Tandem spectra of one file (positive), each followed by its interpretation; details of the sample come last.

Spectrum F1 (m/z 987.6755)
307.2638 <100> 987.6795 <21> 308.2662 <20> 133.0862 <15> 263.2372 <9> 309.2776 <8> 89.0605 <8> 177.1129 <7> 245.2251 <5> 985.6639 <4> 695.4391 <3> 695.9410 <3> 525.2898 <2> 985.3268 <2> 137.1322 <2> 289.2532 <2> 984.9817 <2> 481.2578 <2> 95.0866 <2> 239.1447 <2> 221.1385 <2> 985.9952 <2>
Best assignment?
By mass alone: 89.0605 C4H9O2+. Observed at 9.3 min.

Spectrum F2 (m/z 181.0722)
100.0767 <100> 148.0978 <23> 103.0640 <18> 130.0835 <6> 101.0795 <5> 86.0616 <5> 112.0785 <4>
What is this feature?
Best ion formula, uncertain: C7H9N4O2+. Some main peaks are unassigned, so the spectrum may be mixed. Observed at 8.2 min.

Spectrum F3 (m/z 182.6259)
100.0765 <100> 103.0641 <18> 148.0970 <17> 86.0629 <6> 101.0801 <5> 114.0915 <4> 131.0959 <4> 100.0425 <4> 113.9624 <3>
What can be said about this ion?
Not annotated. Observed at 7.8 min.

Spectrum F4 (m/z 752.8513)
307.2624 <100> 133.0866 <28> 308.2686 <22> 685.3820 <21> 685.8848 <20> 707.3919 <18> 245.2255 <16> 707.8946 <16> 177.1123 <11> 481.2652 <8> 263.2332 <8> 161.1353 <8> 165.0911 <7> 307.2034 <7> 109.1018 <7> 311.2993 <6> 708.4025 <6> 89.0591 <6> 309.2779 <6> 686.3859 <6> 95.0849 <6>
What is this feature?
By mass alone: 109.1018 C8H13+, 95.0849 C7H11+, 89.0591 C4H9O2+. Observed at 8.8 min.

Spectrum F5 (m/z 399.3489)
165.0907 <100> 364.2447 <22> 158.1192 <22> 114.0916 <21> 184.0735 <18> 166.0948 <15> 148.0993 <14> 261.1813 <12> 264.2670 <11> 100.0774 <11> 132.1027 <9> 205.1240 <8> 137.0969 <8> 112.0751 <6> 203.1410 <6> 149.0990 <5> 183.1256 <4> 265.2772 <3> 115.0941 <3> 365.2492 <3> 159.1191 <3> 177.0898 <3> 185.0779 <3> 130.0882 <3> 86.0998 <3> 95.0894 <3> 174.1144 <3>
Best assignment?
By mass alone: 137.0969 C9H13O+, 132.1027 C6H14NO2+, 114.0916 C6H12NO+. Observed at 8.5 min.

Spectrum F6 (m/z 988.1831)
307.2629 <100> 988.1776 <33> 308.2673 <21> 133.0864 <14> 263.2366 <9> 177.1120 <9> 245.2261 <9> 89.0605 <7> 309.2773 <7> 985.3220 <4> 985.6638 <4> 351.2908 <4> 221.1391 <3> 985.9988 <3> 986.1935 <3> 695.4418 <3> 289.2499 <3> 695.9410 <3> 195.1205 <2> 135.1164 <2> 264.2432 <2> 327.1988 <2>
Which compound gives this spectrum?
By mass alone: 89.0605 C4H9O2+. Observed at 9.2 min.

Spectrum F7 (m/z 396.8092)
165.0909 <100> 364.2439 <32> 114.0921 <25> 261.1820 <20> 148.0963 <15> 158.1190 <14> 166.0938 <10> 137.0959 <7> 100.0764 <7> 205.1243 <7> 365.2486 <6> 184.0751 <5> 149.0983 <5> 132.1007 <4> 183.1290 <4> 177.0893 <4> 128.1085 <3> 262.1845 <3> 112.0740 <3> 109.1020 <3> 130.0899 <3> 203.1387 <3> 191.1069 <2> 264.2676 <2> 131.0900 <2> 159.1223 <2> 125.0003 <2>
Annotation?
By mass alone: 148.0963 C6H14NO3+, 114.0921 C6H12NO+, 100.0764 C5H10NO+. Observed at 8.4 min.

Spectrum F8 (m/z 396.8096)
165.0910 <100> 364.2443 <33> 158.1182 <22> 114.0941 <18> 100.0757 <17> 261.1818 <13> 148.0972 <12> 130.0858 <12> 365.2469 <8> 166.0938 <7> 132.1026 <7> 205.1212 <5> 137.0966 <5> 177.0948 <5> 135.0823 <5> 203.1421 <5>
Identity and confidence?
By mass alone: 158.1182 C8H16NO2+, 148.0972 C6H14NO3+, 137.0966 C9H13O+, 132.1026 C6H14NO2+. Observed at 6.8 min.

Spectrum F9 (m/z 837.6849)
307.2635 <100> 778.6061 <58>(C44H86NNaO6P+ (C3H9N lost)) 837.6782 <57>(C47H95N2NaO6P+ (precursor)) 654.6140 <48> 779.6085 <31> 308.2661 <24> 655.6253 <17> 133.0876 <17> 263.2368 <12> 165.0907 <10>(C10H13O2+) 177.1129 <10> 245.2276 <9> 780.6167 <9> 184.0726 <8> 111.1172 <7>(C8H15+) 146.9806 <7> 817.4525 <7> 95.0863 <6>(C7H11+) 89.0604 <6> 246.2296 <6> 803.9860 <6> 408.4293 <5> 834.2172 <5> 327.2039 <5> 289.2590 <5> 175.1501 <4> 141.1272 <4>(C9H17O+) 239.1497 <4> 264.2459 <4> 575.4996 <4> 826.0145 <4> 135.1156 <4> 818.4660 <4> 123.1178 <4> 188.1013 <3> 97.1005 <3>
Annotation?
Probably SM 42:1;O2, C47H95N2O6P, as [M+Na]+. Confidence 0.75. Observed at 8.6 min.

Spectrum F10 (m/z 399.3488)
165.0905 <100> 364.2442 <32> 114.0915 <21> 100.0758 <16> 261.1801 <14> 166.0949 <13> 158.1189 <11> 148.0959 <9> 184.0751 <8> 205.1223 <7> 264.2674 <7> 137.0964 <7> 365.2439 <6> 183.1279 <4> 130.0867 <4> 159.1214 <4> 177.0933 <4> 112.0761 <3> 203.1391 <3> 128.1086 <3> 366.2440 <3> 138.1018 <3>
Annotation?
By mass alone: 148.0959 C6H14NO3+, 137.0964 C9H13O+. Observed at 8.0 min.

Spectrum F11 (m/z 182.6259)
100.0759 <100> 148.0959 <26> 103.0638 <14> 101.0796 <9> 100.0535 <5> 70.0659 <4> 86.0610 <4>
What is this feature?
Not annotated. Observed at 7.2 min.

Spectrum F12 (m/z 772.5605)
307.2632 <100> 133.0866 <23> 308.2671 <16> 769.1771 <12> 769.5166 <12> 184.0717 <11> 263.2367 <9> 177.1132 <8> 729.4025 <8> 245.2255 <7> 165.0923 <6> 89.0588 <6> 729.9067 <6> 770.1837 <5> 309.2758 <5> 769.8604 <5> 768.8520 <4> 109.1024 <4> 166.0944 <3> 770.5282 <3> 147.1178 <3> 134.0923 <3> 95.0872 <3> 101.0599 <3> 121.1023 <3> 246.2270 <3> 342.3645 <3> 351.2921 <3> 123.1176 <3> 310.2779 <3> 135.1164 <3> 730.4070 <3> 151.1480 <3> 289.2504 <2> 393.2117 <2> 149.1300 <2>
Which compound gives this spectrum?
By mass alone: 89.0588 C4H9O2+. Observed at 9.2 min.

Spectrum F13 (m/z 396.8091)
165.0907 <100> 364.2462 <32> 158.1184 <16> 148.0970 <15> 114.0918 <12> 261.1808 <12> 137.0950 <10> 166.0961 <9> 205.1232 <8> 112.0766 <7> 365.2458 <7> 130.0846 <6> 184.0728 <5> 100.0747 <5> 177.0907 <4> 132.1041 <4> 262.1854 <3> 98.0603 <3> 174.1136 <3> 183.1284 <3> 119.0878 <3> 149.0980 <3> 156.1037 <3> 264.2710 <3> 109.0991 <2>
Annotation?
By mass alone: 158.1184 C8H16NO2+, 148.0970 C6H14NO3+, 114.0918 C6H12NO+, 112.0766 C6H10NO+. Observed at 7.8 min.

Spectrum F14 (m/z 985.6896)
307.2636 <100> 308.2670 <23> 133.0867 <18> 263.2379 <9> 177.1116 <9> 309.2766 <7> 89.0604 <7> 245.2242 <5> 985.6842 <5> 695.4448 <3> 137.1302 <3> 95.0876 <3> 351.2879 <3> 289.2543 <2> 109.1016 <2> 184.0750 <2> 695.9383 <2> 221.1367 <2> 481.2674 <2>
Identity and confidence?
Best ion formula, uncertain: C58H97O12+. Confidence 0.51. Observed at 9.2 min.

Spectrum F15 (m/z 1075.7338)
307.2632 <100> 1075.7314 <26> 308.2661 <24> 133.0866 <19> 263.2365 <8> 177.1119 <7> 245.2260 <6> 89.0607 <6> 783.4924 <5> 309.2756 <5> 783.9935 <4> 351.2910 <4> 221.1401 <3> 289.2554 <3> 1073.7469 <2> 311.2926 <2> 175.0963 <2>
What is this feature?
By mass alone: 89.0607 C4H9O2+. Observed at 9.3 min.

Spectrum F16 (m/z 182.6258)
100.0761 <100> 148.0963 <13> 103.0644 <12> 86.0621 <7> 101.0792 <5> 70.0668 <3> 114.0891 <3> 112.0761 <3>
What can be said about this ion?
Not annotated. Observed at 8.3 min.

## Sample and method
Mass spectrometer: maXis
Sample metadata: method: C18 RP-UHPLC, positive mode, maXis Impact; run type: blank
Study: GFOP - Food - Plate8 normalLQ
Keywords: Global FoodOmics, GFOP, food, beverage, liquid, metabolome
